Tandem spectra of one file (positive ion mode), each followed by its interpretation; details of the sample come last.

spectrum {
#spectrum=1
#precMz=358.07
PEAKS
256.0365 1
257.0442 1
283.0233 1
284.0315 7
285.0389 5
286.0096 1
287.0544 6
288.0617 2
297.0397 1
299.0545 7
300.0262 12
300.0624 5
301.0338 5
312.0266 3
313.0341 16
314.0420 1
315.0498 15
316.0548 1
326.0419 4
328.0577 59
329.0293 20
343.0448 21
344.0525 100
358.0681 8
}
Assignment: Probably not a sample metabolite as such: iron adduct ion, FeC14H22O7+. Estimated probability 0.90. RT = 4.3 min

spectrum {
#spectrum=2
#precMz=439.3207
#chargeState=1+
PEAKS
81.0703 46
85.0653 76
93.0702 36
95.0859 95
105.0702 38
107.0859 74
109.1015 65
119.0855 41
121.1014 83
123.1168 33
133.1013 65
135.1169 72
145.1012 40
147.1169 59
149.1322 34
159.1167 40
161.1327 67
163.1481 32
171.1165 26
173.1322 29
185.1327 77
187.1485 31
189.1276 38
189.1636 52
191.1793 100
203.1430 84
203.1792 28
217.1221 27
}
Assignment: Small ions: 173.1322 C13H17+, 171.1165 C13H15+, 163.1481 C12H19+, 161.1327 C12H17+, 159.1167 C12H15+, 149.1322 C11H17+, 147.1169 C11H15+, 145.1012 C11H13+, 123.1168 C9H15+, 119.0855 C9H11+, 109.1015 C8H13+, 107.0859 C8H11+, 105.0702 C8H9+, 95.0859 C7H11+, 93.0702 C7H9+, 85.0653 C5H9O+, 81.0703 C6H9+. Formula: undetermined. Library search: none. RT = 4.3 min

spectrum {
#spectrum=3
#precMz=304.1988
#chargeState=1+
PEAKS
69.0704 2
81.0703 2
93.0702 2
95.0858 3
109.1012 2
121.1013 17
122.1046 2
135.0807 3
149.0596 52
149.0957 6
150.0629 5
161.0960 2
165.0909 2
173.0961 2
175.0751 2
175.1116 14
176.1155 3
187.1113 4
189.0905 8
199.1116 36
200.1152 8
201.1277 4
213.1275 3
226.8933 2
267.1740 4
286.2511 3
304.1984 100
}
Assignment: Composition C19H27O3+; not identified further. What was isolated is the M+1 isotope of that ion. Estimated probability 0.96. RT = 4.3 min

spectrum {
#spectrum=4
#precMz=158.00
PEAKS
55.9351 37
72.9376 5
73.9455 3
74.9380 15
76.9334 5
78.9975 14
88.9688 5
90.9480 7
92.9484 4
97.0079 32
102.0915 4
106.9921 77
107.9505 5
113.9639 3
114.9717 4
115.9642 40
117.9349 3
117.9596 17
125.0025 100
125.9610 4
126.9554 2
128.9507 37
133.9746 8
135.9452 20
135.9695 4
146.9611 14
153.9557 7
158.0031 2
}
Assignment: Reads as inorganic or metal-containing ion. Estimated probability 0.80. RT = 4.3 min

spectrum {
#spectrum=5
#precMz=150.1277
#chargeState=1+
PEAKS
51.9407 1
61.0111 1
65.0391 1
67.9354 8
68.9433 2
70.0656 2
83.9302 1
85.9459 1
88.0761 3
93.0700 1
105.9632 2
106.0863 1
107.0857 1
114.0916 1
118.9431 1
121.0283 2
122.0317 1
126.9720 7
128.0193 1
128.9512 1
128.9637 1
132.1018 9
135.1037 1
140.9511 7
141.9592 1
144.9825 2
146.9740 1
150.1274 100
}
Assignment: Small ions: 107.0857 C8H11+, 93.0700 C7H9+, 70.0656 C4H8N+, 65.0391 C5H5+. Commonly read as 70.0656 (proline immonium), though other structures fit. Formula: undetermined. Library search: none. RT = 4.3 min

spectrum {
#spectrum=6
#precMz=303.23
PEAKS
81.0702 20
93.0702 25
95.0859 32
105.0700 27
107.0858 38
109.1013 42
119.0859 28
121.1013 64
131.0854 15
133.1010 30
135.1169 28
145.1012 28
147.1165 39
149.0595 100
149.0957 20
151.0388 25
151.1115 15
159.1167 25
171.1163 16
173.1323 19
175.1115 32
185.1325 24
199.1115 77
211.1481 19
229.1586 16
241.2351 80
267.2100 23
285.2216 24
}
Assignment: Small ions: 173.1323 C13H17+, 159.1167 C12H15+, 151.1115 C10H15O+, 147.1165 C11H15+, 145.1012 C11H13+, 131.0854 C10H11+, 109.1013 C8H13+, 107.0858 C8H11+, 105.0700 C8H9+, 95.0859 C7H11+, 93.0702 C7H9+, 81.0702 C6H9+. Formula: undetermined. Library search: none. RT = 4.3 min

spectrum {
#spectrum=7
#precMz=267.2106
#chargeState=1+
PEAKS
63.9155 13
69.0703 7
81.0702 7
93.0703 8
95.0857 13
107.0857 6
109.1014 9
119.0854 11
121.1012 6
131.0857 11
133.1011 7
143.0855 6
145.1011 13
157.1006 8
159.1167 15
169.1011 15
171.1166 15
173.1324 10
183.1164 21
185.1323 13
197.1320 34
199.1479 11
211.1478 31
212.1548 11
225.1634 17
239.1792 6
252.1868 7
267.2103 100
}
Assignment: Small ions: 173.1324 C13H17+, 171.1166 C13H15+, 169.1011 C13H13+, 159.1167 C12H15+, 145.1011 C11H13+, 143.0855 C11H11+, 131.0857 C10H11+, 119.0854 C9H11+, 109.1014 C8H13+, 107.0857 C8H11+, 95.0857 C7H11+, 93.0703 C7H9+, 81.0702 C6H9+, 69.0703 C5H9+. Formula: undetermined. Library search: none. RT = 4.3 min

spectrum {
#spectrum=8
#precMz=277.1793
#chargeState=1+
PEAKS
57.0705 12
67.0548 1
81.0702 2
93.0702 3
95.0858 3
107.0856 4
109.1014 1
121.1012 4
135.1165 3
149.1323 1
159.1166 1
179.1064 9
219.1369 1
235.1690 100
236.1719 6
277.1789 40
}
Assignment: Small ions: 57.0705 C4H9+. Formula: undetermined. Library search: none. RT = 4.4 min

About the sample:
Organism or sample type: Euphorbiaceae
Mass spectrometer: Q-Exactive Plus
Study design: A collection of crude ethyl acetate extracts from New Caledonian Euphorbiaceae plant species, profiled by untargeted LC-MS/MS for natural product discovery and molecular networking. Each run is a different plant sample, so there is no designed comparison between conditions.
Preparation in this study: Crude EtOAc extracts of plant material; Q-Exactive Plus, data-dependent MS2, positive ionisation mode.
Extract: ethyl acetate
Material: plant crude extract
Method: Q-Exactive Plus, ddMS2, positive mode
Setting: New Caledonia
Project: New Caledonian Euphorbiaceae part1
Tags: euphorbiaceae, new-caledonia
